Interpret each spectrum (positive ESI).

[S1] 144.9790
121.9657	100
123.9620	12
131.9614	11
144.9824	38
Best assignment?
Reads as inorganic or metal-containing ion. It comes off at 597 s.

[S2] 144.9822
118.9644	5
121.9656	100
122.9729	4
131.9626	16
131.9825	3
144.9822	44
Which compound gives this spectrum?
Reads as inorganic or metal-containing ion. It comes off at 598 s.

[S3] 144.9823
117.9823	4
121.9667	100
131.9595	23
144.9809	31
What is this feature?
Reads as inorganic or metal-containing ion. It comes off at 599 s.

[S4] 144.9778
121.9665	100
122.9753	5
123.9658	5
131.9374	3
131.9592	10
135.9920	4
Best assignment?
Reads as inorganic or metal-containing ion. It comes off at 602 s.

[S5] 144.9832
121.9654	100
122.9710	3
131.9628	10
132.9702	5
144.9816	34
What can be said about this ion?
Reads as inorganic or metal-containing ion. It comes off at 606 s.

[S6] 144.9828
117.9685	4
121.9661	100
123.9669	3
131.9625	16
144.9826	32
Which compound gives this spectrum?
Reads as inorganic or metal-containing ion. It comes off at 609 s.

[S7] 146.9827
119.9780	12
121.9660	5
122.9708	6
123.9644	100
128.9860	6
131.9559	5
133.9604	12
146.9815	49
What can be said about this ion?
Reads as inorganic or metal-containing ion. It comes off at 610 s.

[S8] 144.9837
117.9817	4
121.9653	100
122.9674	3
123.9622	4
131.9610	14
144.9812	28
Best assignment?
Reads as inorganic or metal-containing ion. It comes off at 621 s.

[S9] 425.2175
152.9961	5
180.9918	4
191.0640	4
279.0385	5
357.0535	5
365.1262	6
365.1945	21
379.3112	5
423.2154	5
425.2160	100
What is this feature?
Neutral losses: C2H4O2 to 365.1945. It comes off at 622 s.

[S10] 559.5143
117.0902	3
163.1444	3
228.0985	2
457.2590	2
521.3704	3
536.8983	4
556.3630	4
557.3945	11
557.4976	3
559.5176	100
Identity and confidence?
Best ion formula, uncertain: C34H68N2NaO2+. This ion alone may not settle the call. It comes off at 623 s.

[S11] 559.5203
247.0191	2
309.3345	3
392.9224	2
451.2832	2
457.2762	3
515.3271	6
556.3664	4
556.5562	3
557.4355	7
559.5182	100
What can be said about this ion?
Best ion formula, uncertain: C34H68N2NaO2+. This ion alone may not settle the call. It comes off at 624 s.

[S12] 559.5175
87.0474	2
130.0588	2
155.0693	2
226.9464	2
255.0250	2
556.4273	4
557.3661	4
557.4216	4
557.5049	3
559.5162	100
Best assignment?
The ion is C34H68N2NaO2+. This ion alone may not settle the call. It comes off at 625 s.

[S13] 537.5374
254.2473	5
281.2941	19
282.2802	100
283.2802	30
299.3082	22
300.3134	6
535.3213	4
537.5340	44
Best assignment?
[M+H]+ of C34H68N2O2; a weak lead is N-[2-(hexadecanoylamino)ethyl]hexadecanamide, CCCCCCCCCCCCCCCC(=O)NCCNC(=O)CCCCCCCCCCCCCCC or something close to it. A better scan would help confirm this. It comes off at 627 s.
Chance of each structure for C34H68N2O2 [M+H]+: N-[2-(hexadecanoylamino)ethyl]hexadecanamide, CCCCCCCCCCCCCCCC(=O)NCCNC(=O)CCCCCCCCCCCCCCC 0.61 | something else 0.39
Peak assignments: m/z 254.2473 C16H32NO+ | m/z 281.2941 C18H37N2+ | m/z 282.2802 C18H36NO+ | m/z 537.5340 C34H69N2O2+ precursor

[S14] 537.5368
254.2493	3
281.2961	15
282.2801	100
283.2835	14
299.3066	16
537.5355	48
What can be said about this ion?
[M+H]+ of C34H68N2O2; a weak lead is N-[2-(hexadecanoylamino)ethyl]hexadecanamide, CCCCCCCCCCCCCCCC(=O)NCCNC(=O)CCCCCCCCCCCCCCC or something close to it. Likely class: Fatty Acyls. It comes off at 627 s.
Chance of each structure for C34H68N2O2 [M+H]+: N-[2-(hexadecanoylamino)ethyl]hexadecanamide, CCCCCCCCCCCCCCCC(=O)NCCNC(=O)CCCCCCCCCCCCCCC 0.40 | something else 0.60
Peak assignments: m/z 281.2961 C18H37N2+ | m/z 282.2801 C18H36NO+ | m/z 299.3066 C18H39N2O+ | m/z 537.5355 C34H69N2O2+ precursor

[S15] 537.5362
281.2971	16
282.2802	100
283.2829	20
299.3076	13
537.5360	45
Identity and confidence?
[M+H]+ of C34H68N2O2; a weak lead is N-[2-(hexadecanoylamino)ethyl]hexadecanamide, CCCCCCCCCCCCCCCC(=O)NCCNC(=O)CCCCCCCCCCCCCCC or something close to it. Likely class: Fatty Acyls. A better scan would help confirm this. It comes off at 628 s.
Chance of each structure for C34H68N2O2 [M+H]+: N-[2-(hexadecanoylamino)ethyl]hexadecanamide, CCCCCCCCCCCCCCCC(=O)NCCNC(=O)CCCCCCCCCCCCCCC 0.63 | something else 0.37
Peak assignments: m/z 282.2802 C18H36NO+ | m/z 537.5360 C34H69N2O2+ precursor

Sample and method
Instrument: maXis
This injection: run type: blank
Dataset: Danone fermentation study
Accession: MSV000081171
